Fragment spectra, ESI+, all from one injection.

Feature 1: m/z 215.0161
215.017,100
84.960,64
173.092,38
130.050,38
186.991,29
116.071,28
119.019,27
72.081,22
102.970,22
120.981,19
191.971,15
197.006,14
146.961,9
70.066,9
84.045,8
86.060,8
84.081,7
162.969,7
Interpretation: Reads as inorganic or metal-containing ion. A better scan would help confirm this. Retention time: 3.7 min.

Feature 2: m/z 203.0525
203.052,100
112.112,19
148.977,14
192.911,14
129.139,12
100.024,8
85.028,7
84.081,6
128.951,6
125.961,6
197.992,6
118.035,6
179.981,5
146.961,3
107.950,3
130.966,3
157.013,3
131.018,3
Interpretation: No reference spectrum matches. Formula: undetermined. Retention time: 3.9 min.

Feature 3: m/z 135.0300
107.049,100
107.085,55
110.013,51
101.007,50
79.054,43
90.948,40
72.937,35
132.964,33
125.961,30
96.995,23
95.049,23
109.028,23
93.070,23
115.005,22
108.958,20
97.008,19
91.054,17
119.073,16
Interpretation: Ion formula C5H3N4O+; adduct and structure open. A better scan would help confirm this. Much of the strong signal is not assigned to this ion. Retention time: 3.4 min.

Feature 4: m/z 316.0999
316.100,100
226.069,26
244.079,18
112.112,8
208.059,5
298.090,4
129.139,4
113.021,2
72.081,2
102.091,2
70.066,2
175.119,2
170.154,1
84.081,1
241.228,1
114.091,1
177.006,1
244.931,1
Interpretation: Main product ions: 244.079 C8H15NNaO6+, 226.069 C8H13NNaO5+. [M+Na]+ of C11H19NO8, probably N-Acetylmuramic Acid, CC(=O)NC1C(O)OC(CO)C(O)C1OC(C)C(=O)O. Likely class: Organooxygen compounds. Retention time: 3.4 min.
Candidates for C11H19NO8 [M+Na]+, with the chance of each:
N-Acetylmuramic Acid, CC(=O)NC1C(O)OC(CO)C(O)C1OC(C)C(=O)O, p=0.88
other, p=0.12

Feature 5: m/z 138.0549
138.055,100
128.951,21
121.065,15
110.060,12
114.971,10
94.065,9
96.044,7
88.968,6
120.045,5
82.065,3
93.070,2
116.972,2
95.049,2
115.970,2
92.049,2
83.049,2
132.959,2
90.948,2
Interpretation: Ion formula C7H8NO2+; adduct and structure open. Retention time: 3.7 min.

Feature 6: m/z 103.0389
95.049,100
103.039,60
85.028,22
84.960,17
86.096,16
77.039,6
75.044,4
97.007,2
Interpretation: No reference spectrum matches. Formula: undetermined. Mass differences fit H2O to 85.028. By mass alone: 85.028 C4H5O2+. Retention time: 3.7 min.

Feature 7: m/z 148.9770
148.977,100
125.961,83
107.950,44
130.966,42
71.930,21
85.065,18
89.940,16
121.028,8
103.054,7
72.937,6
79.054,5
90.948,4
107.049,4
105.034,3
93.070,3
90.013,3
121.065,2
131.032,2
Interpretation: Reads as iron adduct ion (FeC2H7NO3+). Retention time: 4.0 min.

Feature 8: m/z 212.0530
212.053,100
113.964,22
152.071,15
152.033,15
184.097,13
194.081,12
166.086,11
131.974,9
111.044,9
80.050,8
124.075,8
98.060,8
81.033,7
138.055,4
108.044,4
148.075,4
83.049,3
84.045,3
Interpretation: Ion formula C7H11NNaO5+; adduct and structure open. Another ion of the same compound would help confirm this. Retention time: 3.5 min.

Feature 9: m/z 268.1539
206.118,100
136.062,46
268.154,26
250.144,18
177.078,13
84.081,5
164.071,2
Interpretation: Best ion formula, uncertain: C14H22NO4+. Retention time: 3.9 min.

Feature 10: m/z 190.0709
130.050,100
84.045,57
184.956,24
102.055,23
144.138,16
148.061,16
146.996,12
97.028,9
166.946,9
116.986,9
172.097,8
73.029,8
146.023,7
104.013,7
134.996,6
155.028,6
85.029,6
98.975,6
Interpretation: Tentatively N-acetyl-dl-glutamic acid, CC(=O)NC(CCC(=O)O)C(=O)O (C7H11NO5, [M+H]+). Likely class: Carboxylic acids and derivatives. Retention time: 3.5 min.
Candidates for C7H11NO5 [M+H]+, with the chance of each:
N-acetyl-dl-glutamic acid, CC(=O)NC(CCC(=O)O)C(=O)O, p=0.58
other, p=0.42

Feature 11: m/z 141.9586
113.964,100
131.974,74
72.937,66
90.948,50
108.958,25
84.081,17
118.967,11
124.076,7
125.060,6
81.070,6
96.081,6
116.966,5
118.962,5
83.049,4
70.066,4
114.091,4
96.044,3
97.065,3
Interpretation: Reads as inorganic or metal-containing ion. Retention time: 3.9 min.

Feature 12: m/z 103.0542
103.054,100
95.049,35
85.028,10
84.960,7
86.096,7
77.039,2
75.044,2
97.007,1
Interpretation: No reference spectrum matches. Formula: undetermined. By mass alone: 77.039 C6H5+. Retention time: 3.7 min.

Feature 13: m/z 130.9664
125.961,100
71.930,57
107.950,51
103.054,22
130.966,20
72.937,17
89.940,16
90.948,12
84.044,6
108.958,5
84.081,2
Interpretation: Reads as inorganic or metal-containing ion. Retention time: 3.9 min.

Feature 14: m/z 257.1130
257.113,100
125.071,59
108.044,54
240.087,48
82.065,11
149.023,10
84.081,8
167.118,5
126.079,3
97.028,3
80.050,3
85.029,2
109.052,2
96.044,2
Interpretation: Tentatively 1-(beta-Ribofuranosyl)-1,4-dihydronicotinamide, NC(=O)C1=CN(C2OC(CO)C(O)C2O)C=CC1 (C11H16N2O5, [M+H]+). Retention time: 3.6 min.
Candidates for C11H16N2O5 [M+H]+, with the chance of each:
1-(beta-Ribofuranosyl)-1,4-dihydronicotinamide, NC(=O)C1=CN(C2OC(CO)C(O)C2O)C=CC1, p=0.58
NC(=O)C1=CN(C2(O)COC(CO)C2O)C=CC1, p=0.03
other, p=0.39

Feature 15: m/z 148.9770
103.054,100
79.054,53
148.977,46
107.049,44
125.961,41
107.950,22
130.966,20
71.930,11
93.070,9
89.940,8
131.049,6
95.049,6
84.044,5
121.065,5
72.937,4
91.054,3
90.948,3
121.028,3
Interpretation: Reads as iron adduct ion (FeC2H7NO3+). Retention time: 3.5 min.

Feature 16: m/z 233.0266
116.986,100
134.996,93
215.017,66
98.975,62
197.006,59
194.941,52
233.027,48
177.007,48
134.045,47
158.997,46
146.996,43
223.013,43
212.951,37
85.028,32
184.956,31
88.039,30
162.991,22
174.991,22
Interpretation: Reads as calcium adduct ion (CaC6H13N2O3S+). Retention time: 3.8 min.

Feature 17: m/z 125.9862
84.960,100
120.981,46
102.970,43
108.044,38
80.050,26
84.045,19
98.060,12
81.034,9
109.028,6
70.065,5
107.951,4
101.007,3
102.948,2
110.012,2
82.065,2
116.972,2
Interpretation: Reads as calcium adduct ion (CaC3H4NO2+). Retention time: 3.5 min.

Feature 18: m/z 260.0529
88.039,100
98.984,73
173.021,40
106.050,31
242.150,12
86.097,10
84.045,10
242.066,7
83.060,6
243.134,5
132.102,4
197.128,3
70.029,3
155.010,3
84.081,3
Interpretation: [M+H]+ of C6H14NO8P, probably glycero-3-phosphoserine, NC(COP(=O)(O)OCC(O)CO)C(=O)O. Likely class: Glycerophospholipids. Retention time: 3.4 min.
Candidates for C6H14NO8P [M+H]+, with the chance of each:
glycero-3-phosphoserine, NC(COP(=O)(O)OCC(O)CO)C(=O)O, p=0.73
NC(COP(=O)(O)OC(CO)CO)C(=O)O, p=0.05
other, p=0.22

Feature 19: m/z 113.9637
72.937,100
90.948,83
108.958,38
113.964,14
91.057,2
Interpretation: Reads as iron adduct ion (FeC2H4NO+). Retention time: 3.4 min.

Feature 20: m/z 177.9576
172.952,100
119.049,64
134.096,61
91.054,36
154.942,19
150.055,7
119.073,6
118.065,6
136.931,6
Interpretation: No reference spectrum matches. Formula: undetermined. Retention time: 4.0 min.

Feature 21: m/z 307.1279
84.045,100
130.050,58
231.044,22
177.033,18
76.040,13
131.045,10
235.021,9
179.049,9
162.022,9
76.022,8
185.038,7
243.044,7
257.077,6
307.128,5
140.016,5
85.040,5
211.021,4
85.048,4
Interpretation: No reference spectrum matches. Tentative formulas, best first: C15H19N2O5+ (score 0.29, explains 61%). By mass alone: 130.050 C5H8NO3+, 84.045 C4H6NO+, 76.040 C2H6NO2+. Often a marker: 84.045 (glutamate or glutamine fragment); isomers are possible. Retention time: 3.8 min.

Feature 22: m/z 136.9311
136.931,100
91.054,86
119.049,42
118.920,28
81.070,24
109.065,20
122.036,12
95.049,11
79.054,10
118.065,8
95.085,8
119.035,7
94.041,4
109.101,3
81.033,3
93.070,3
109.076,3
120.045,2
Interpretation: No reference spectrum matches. Formula: undetermined. Mass differences fit H2O to 118.920. Retention time: 4.0 min.

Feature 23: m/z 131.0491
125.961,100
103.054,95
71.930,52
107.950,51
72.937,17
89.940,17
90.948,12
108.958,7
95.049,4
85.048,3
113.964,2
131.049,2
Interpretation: Tentatively Cinnamic acid, O=C(O)C=Cc1ccccc1 (C9H8O2, [M+H-H2O]+). Much of the strong signal is not assigned to this ion. Retention time: 3.7 min.

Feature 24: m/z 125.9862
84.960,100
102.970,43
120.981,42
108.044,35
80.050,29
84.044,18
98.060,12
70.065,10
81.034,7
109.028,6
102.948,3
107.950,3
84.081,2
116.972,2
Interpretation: Reads as calcium adduct ion (CaC3H4NO2+). Retention time: 3.8 min.

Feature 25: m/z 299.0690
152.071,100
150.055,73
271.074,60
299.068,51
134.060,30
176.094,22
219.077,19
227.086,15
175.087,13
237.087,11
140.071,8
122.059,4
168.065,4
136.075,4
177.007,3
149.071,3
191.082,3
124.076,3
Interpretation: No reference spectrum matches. Tentative formulas, best first: C12H15N2O5S+ (score 0.32, explains 91%). Mass differences fit CO to 271.074. By mass alone: 152.071 C8H10NO2+, 140.071 C7H10NO2+. Retention time: 3.9 min.

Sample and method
Sample origin: Solanum lycopersicum
MS platform: Q Exactive
Extract: methanol-water (1:1)
Material: Leaves
Method: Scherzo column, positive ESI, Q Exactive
Title: Tomato Endophyte Positive Mode
Keywords: Tomato, Endophyte
MassIVE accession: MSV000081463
